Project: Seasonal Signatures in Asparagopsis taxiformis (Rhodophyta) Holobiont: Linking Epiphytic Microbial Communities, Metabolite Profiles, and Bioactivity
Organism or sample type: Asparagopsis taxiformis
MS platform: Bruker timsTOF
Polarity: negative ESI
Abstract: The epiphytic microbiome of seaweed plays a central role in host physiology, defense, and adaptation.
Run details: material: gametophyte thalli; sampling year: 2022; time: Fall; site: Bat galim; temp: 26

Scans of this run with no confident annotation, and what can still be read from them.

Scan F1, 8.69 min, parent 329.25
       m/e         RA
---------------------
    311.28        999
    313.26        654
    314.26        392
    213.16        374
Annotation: Best ion formula, uncertain: C22H33O2-. A better scan would help confirm this. The spectrum may be mixed.

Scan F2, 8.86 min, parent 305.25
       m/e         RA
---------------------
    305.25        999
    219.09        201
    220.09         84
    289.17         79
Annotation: Best ion formula, uncertain: C20H33O2-. A better scan would help confirm this.

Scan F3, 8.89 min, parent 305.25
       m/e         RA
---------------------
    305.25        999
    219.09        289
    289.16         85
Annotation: Best ion formula, uncertain: C20H33O2-. A better scan would help confirm this.

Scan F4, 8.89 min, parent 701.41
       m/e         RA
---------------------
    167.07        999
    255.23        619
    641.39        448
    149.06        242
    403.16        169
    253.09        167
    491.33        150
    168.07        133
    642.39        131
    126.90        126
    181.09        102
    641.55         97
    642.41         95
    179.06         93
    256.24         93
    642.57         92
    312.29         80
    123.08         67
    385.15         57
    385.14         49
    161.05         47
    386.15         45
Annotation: Likely formula C34H58O11 ([M+CH3COO]-, ion C36H61O13-). A better scan would help confirm this. Confidence 0.84.

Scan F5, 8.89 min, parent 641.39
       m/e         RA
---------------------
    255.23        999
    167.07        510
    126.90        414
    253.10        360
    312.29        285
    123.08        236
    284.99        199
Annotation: Composition C34H57O11-; not identified further. This ion alone may not settle the call.

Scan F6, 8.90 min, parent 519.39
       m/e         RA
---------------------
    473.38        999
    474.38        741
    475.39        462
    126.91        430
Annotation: Best ion formula, uncertain: C28H55O8-. A better scan would help confirm this.

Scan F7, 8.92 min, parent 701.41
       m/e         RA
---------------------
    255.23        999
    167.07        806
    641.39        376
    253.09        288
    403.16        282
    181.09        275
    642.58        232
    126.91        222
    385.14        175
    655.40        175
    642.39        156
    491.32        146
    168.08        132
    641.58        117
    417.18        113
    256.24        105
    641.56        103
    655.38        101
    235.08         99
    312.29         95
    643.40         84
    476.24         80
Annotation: Composition C36H61O13-; not identified further. A better scan would help confirm this.

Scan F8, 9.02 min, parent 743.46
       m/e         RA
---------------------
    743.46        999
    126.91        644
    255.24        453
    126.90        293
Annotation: Best ion formula, uncertain: C39H67O13-. A better scan would help confirm this.

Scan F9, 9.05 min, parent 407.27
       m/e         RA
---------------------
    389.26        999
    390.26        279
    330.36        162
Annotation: Best ion formula, uncertain: C20H39O8-. A better scan would help confirm this.

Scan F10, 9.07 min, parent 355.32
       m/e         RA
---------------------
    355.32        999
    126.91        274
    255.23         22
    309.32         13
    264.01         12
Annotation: Composition C22H43O3-; not identified further. A better scan would help confirm this.

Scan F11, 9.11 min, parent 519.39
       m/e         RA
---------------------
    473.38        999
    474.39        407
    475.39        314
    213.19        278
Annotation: Best ion formula, uncertain: C28H55O8-. A better scan would help confirm this. Confidence 0.84.

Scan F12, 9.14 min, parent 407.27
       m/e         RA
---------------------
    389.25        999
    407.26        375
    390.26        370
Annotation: Best ion formula, uncertain: C20H39O8-. A better scan would help confirm this. Confidence 0.79.

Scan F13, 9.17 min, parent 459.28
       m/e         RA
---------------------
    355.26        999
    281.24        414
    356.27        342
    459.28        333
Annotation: Best ion formula, uncertain: C27H39O6-. A better scan would help confirm this.

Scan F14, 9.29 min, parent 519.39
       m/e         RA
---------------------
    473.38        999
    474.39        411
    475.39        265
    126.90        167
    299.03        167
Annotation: Composition C28H55O8-; not identified further. A better scan would help confirm this.

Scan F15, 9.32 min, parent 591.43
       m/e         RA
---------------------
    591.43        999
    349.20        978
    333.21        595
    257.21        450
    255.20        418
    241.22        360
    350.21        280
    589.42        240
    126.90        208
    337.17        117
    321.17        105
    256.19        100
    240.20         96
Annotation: Best ion formula, uncertain: C35H59O7-. This ion alone may not settle the call.
